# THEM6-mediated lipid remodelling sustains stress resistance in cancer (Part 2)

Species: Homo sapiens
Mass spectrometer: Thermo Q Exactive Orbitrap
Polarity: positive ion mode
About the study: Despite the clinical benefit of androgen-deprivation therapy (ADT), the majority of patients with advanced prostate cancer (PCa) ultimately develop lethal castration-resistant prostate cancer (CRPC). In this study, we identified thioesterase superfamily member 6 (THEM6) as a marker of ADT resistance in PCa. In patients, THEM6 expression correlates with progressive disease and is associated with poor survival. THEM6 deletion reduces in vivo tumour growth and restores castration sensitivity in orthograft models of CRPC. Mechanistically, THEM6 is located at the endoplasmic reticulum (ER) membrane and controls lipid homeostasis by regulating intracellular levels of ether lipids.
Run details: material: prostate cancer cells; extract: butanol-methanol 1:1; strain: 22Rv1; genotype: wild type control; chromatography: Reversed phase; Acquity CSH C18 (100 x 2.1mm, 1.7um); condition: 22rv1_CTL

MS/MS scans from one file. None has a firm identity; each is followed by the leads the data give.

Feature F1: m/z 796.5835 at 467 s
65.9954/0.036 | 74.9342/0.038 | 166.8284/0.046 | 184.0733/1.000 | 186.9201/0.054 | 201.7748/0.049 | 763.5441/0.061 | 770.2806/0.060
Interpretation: Best ion formula, uncertain: C45H83NO8P+.
Annotated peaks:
  184.0733 C5H15NO4P+

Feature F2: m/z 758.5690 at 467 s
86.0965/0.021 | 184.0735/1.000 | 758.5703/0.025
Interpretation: Likely formula C42H80NO8P ([M+H]+, ion C42H81NO8P+). Class: Glycerophospholipids.
Annotated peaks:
  758.5703 C42H81NO8P+ (precursor)
  184.0735 C5H15NO4P+

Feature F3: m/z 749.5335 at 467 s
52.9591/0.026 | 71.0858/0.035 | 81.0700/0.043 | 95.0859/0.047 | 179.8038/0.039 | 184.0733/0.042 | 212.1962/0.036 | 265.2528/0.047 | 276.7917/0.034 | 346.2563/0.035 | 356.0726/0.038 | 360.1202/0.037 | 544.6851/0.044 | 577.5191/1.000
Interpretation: Best ion formula, uncertain: C40H78O10P+.
Annotated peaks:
  577.5191 C37H69O4+ (C3H9O6P lost)
  265.2528 C18H33O+
  95.0859 C7H11+
  81.0700 C6H9+

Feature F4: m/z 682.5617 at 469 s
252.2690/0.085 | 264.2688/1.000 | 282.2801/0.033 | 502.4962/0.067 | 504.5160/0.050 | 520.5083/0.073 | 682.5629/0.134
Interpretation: Probably HexCer 34:1;O2, C40H77NO8, as [M+H-H2O]+.
Annotated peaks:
  682.5629 C40H76NO7+ (precursor)
  520.5083 C34H66NO2+ (C6H10O5 lost)
  504.5160 C34H66NO+ (C6H10O6 lost)
  264.2688 C18H34N+
  252.2690 C17H34N+

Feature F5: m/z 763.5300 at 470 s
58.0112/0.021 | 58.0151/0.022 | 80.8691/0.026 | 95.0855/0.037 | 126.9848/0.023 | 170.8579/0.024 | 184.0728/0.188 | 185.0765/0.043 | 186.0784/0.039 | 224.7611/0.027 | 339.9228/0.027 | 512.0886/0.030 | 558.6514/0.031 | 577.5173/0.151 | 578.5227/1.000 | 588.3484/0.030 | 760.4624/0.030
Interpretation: Best ion formula, uncertain: C42H77NaO8P+. Another ion of the same compound would help confirm this.
Annotated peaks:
  184.0728 C9H12O4+•

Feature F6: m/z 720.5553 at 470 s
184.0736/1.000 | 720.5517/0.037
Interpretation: Composition C39H79NO8P+; not identified further. Class: Glycerophospholipids.
Annotated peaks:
  720.5517 C39H79NO8P+ (precursor)
  184.0736 C5H15NO4P+

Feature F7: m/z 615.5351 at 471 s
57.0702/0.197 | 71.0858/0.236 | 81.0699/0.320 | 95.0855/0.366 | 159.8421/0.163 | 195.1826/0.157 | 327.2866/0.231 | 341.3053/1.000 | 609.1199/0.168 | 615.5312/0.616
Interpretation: Ranked ion formulas (unconfirmed): C40H71O4+ 0.67. If right, neutral C40H70O4, [M+H]+. Under C40H71O4+: main product ions: 341.3053 C21H41O3+, 95.0855 C7H11+, 81.0699 C6H9+, 71.0858 C5H11+, 57.0702 C4H9+.

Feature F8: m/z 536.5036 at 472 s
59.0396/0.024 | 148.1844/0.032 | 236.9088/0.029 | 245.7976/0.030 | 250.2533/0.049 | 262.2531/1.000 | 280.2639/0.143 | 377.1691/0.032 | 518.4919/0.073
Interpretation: Tentatively the lipid Cer 34:2;O2 (C34H65NO3, [M+H]+).
Annotated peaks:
  518.4919 C34H64NO2+ (H2O lost)
  280.2639 C18H34NO+
  262.2531 C18H32N+
  250.2533 C17H32N+

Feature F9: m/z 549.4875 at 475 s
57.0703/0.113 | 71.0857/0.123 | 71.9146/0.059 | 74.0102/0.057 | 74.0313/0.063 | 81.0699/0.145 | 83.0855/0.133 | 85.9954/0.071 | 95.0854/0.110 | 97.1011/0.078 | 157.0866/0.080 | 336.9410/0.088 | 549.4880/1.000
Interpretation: Best ion formula, uncertain: C35H65O4+. This spectrum alone may not be enough to confirm it.
Annotated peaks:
  549.4880 C35H65O4+ (precursor)
  157.0866 C8H13O3+
  97.1011 C7H13+
  95.0854 C7H11+
  83.0855 C6H11+
  81.0699 C6H9+
  71.0857 C5H11+
  57.0703 C4H9+

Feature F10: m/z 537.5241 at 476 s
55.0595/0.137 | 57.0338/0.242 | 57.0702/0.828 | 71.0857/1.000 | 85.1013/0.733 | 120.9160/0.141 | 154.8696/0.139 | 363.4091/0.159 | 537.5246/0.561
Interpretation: Best ion formula, uncertain: C35H69O3+.
Annotated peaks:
  537.5246 C35H69O3+ (precursor)
  85.1013 C6H13+
  71.0857 C5H11+
  57.0702 C4H9+
  57.0338 C3H5O+

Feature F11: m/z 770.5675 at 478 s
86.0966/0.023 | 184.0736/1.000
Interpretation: Best ion formula, uncertain: C43H81NO8P+.
Annotated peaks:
  184.0736 C5H15NO4P+

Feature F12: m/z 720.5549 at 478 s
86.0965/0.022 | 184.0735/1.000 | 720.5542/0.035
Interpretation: Composition C39H79NO8P+; not identified further. Class: Glycerophospholipids.
Annotated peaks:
  720.5542 C39H79NO8P+ (precursor)
  184.0735 C5H15NO4P+

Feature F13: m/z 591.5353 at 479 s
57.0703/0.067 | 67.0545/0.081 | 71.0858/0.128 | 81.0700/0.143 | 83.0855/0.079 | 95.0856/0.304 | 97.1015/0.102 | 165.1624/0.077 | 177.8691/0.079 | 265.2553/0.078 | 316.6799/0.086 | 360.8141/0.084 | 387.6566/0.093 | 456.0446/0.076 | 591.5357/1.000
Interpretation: Best ion formula, uncertain: C38H71O4+. Class: Glycerolipids.
Annotated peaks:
  591.5357 C38H71O4+ (precursor)
  97.1015 C7H13+
  95.0856 C7H11+
  83.0855 C6H11+
  81.0700 C6H9+
  71.0858 C5H11+
  67.0545 C5H7+
  57.0703 C4H9+

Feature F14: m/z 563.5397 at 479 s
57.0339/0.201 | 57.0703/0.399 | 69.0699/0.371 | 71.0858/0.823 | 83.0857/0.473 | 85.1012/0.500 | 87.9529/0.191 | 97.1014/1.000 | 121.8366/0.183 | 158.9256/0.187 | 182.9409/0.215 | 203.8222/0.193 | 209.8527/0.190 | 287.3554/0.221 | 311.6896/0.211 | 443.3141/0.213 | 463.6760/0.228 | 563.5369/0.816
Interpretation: Ranked ion formulas (unconfirmed): C37H71O3+ 0.59. If right, neutral C37H70O3, [M+H]+. Under C37H71O3+: assigned ions: 97.1014 C7H13+, 85.1012 C6H13+, 83.0857 C6H11+, 71.0858 C5H11+, 69.0699 C5H9+, 57.0703 C4H9+, 57.0339 C3H5O+.

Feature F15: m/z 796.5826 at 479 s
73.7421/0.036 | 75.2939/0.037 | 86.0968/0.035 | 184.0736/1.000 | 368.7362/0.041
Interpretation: Likely formula C45H82NO8P ([M+H]+, ion C45H83NO8P+).
Annotated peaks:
  184.0736 C5H15NO4P+

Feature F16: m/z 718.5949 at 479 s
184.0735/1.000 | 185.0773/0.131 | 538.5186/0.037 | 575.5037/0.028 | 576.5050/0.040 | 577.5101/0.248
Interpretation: Lipid SM 35:1;O2 (C40H81N2O6P, [M+H]+); chains and positions are not fixed. The selected precursor is its M+1 isotope peak.
